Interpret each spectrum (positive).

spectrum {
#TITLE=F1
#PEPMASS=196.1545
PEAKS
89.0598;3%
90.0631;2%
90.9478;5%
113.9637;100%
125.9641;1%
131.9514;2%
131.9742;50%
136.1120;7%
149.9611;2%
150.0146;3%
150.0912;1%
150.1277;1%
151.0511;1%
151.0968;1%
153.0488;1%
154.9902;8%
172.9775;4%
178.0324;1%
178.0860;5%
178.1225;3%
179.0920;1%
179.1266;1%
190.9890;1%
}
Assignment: Reads as inorganic or metal-containing ion. Observed at 115 s.

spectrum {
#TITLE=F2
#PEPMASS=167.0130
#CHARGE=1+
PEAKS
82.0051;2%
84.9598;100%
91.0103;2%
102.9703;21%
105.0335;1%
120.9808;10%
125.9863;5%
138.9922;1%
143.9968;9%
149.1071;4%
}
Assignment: Reads as inorganic or metal-containing ion. Observed at 116 s.

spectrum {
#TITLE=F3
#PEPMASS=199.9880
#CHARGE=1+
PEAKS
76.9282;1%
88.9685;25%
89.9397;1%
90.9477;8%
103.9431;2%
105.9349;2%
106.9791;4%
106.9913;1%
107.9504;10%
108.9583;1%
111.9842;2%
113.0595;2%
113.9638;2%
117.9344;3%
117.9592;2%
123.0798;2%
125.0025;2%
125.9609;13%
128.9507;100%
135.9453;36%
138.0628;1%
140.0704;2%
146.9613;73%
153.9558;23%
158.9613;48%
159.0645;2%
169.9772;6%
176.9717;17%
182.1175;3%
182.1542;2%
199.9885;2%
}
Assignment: Reads as inorganic or metal-containing ion. Observed at 116 s.

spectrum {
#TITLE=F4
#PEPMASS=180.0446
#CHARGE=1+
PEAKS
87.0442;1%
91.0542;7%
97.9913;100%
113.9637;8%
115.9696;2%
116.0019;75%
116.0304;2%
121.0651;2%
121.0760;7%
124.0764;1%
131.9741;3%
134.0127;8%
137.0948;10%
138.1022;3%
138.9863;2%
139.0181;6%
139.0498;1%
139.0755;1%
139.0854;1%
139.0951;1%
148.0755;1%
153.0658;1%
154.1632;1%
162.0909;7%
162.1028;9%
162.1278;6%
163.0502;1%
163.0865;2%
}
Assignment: Likely calcium adduct ion: CaC6H10N3O+. Observed at 116 s.

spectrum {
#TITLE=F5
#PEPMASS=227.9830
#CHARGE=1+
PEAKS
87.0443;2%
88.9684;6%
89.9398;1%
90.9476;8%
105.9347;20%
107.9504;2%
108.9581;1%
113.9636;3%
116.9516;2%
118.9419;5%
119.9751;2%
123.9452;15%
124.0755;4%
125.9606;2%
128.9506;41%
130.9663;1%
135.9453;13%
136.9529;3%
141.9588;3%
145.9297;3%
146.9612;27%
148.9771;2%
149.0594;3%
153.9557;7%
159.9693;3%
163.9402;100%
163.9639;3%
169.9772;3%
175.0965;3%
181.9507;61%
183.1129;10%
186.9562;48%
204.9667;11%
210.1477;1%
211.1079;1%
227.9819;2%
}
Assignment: Reads as inorganic or metal-containing ion. Observed at 118 s.

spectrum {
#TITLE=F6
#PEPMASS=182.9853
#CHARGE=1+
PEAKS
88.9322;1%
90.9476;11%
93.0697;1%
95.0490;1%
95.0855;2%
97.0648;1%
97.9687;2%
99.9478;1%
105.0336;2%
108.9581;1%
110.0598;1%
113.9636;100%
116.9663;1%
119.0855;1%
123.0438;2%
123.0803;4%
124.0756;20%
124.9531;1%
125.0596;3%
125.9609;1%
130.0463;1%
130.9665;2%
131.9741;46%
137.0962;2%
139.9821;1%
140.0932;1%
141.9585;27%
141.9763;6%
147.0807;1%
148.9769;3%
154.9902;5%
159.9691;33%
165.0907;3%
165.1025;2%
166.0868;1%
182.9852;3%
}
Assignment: Likely iron adduct ion: FeC5H7N2O2+. This scan alone may not settle the call. Observed at 119 s.

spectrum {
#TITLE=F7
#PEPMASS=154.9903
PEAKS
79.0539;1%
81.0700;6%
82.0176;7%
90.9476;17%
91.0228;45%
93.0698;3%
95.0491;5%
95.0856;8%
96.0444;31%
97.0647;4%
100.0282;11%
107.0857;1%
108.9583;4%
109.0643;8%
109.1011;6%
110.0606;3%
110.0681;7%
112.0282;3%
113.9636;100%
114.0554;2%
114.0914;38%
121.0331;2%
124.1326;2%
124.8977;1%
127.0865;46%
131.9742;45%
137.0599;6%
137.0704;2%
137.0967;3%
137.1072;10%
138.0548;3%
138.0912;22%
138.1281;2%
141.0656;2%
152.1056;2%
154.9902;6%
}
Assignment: Likely iron adduct ion: FeC4H7N2O+. This scan alone may not settle the call. Observed at 120 s.

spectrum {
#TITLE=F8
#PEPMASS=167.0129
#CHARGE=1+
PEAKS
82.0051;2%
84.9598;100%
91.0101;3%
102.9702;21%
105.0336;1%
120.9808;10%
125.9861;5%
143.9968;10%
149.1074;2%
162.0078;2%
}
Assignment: Reads as inorganic or metal-containing ion. Observed at 121 s.

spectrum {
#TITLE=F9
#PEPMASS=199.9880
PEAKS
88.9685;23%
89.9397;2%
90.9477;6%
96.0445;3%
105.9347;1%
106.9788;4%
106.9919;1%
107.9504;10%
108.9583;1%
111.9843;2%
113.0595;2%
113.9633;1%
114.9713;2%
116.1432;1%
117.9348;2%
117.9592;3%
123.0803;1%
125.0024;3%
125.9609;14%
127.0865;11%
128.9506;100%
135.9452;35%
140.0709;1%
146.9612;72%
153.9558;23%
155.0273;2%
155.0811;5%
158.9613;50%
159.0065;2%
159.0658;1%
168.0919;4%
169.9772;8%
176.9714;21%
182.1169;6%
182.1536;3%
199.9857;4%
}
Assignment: Reads as inorganic or metal-containing ion. Observed at 121 s.

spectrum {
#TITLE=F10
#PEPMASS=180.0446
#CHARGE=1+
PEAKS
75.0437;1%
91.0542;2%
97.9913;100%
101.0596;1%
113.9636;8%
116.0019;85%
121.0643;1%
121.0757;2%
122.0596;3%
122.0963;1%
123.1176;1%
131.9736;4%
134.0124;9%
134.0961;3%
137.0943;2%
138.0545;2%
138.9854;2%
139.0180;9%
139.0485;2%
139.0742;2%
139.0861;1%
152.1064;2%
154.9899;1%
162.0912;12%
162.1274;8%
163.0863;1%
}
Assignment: Likely calcium adduct ion: CaC6H10N3O+. Observed at 122 s.

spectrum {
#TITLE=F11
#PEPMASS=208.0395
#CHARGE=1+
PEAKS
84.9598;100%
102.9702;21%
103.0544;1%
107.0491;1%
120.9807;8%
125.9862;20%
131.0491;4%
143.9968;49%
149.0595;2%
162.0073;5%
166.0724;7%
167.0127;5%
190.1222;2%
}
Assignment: Likely calcium adduct ion: CaC7H10N3O2+. Observed at 122 s.

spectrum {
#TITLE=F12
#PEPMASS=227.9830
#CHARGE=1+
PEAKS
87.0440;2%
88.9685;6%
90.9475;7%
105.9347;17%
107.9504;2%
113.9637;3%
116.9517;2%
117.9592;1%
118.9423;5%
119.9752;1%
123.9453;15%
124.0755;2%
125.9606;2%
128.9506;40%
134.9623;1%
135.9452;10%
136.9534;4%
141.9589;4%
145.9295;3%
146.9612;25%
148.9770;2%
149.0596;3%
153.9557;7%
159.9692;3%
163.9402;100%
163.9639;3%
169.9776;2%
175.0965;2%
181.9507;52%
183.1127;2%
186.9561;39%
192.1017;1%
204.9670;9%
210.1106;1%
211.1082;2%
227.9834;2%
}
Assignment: Reads as inorganic or metal-containing ion. Observed at 124 s.

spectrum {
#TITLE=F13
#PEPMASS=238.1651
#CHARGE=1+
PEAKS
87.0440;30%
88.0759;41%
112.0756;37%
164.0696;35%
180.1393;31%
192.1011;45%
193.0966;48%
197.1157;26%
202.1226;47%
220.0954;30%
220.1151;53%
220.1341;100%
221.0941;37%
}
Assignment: Best ion formula, uncertain: C10H24NO5+. This spectrum alone may not be enough to confirm it. Observed at 125 s.

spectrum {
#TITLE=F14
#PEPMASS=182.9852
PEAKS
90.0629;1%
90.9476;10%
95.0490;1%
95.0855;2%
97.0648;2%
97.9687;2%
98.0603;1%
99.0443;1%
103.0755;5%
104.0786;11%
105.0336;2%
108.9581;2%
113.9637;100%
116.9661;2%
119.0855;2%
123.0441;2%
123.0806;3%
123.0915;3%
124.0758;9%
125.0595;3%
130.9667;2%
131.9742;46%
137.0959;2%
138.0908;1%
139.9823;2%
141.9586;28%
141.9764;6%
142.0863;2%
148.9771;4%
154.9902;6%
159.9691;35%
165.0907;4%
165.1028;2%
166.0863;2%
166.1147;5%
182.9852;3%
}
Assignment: Likely iron adduct ion: FeC5H7N2O2+. This scan alone may not settle the call. Observed at 125 s.

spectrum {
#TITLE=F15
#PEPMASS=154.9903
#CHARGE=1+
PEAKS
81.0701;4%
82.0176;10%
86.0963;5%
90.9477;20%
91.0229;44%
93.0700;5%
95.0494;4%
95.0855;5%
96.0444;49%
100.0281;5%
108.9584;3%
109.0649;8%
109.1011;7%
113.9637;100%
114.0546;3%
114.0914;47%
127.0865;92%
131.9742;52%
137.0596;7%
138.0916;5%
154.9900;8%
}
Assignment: Likely iron adduct ion: FeC4H7N2O+. Observed at 125 s.

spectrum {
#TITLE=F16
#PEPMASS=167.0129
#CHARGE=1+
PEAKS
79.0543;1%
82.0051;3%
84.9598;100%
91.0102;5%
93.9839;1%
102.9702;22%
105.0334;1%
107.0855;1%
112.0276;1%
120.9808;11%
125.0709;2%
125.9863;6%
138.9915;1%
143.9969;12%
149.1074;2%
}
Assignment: Reads as inorganic or metal-containing ion. Observed at 126 s.

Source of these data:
Source given for the study: environmental samples
Instrument: Q Exactive
Preparation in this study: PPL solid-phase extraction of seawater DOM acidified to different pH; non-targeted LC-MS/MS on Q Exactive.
Sample: extract: PPL solid-phase extraction at pH 4; setting: coastal pier, seawater; material: seawater dissolved organic matter; treatment: sample pH 4 before extraction
Study: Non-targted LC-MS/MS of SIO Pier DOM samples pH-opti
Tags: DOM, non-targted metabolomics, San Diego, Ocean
